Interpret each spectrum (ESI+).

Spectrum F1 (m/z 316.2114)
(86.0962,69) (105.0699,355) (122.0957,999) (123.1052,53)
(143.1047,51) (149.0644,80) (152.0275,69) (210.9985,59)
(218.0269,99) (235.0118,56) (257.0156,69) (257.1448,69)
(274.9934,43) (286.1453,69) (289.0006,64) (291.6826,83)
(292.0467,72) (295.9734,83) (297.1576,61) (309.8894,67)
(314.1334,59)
Ion formula probably C16H30NO5+. A better scan would help confirm this. Retention 67 s.

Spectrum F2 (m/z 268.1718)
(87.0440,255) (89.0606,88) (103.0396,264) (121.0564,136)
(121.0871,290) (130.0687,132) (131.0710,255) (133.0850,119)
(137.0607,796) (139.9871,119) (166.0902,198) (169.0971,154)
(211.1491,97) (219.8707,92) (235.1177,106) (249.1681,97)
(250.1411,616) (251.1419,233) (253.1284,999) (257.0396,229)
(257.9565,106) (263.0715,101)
Low-mass fragments fit 89.0606 C4H9O2+. Retention 112 s.

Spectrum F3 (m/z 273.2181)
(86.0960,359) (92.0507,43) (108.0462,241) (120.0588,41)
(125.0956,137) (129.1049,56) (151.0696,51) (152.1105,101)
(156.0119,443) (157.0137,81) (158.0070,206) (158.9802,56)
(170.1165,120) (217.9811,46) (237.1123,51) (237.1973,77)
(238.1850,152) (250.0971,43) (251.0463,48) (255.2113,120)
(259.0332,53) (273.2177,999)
Neutral losses: 2 H2O to 237.1973. Low-mass fragments fit 86.0960 C5H12N+. Often a marker: 86.0960 (leucine or isoleucine immonium); isomers are possible. Retention 157 s.

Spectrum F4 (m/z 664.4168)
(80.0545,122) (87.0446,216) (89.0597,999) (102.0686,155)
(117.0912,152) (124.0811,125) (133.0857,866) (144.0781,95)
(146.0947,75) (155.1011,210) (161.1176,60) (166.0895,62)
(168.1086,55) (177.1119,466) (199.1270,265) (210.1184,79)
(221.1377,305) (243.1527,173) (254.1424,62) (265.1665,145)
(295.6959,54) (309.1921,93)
Low-mass fragments fit 161.1176 C8H17O3+, 117.0912 C6H13O2+, 89.0597 C4H9O2+, 87.0446 C4H7O2+. Often a marker: 89.0597 (polyethylene glycol unit); isomers are possible. Retention 242 s.

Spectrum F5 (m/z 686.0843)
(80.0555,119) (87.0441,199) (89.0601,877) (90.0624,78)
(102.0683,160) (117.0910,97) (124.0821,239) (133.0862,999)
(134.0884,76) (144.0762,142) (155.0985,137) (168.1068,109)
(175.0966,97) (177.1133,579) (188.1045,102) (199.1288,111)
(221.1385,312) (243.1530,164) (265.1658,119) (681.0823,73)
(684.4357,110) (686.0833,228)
Low-mass fragments fit 89.0601 C4H9O2+, 87.0441 C4H7O2+. Often a marker: 89.0601 (polyethylene glycol unit); isomers are possible. Retention 243 s.

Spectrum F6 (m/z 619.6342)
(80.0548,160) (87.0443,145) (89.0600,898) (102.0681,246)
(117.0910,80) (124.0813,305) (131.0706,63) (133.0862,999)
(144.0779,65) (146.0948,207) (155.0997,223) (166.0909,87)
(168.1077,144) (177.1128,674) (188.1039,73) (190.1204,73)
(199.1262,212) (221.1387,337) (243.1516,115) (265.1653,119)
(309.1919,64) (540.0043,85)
Low-mass fragments fit 131.0706 C6H11O3+, 89.0600 C4H9O2+, 87.0443 C4H7O2+. Often a marker: 89.0600 (polyethylene glycol unit); isomers are possible. Retention 251 s.

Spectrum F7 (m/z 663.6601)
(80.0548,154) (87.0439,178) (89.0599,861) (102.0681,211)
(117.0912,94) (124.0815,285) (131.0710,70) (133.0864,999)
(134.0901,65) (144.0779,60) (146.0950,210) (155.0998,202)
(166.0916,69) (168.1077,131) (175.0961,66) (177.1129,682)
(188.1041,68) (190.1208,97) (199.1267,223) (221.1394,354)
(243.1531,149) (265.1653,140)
Low-mass fragments fit 131.0710 C6H11O3+, 117.0912 C6H13O2+, 89.0599 C4H9O2+, 87.0439 C4H7O2+. Often a marker: 89.0599 (polyethylene glycol unit); isomers are possible. Retention 253 s.

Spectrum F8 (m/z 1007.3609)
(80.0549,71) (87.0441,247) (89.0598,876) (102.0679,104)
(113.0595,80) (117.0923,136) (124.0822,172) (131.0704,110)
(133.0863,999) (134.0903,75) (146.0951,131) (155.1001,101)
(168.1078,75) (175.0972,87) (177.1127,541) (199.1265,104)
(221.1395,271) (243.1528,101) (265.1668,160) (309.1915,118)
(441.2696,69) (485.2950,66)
Low-mass fragments fit 89.0598 C4H9O2+, 87.0441 C4H7O2+. Often a marker: 89.0598 (polyethylene glycol unit); isomers are possible. Retention 269 s.

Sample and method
Source: Homo sapiens
Mass spectrometer: maXis impact HD
Study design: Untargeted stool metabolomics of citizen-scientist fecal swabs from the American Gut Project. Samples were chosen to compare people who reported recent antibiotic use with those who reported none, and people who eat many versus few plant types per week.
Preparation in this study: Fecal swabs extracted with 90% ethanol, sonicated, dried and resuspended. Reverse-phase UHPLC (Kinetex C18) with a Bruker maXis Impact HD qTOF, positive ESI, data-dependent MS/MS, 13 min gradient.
Extract: 90% ethanol-water
Method: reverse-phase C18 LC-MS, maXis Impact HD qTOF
Material: stool (fecal swab)
Title: American Gut Phase 1 - Metabolomics
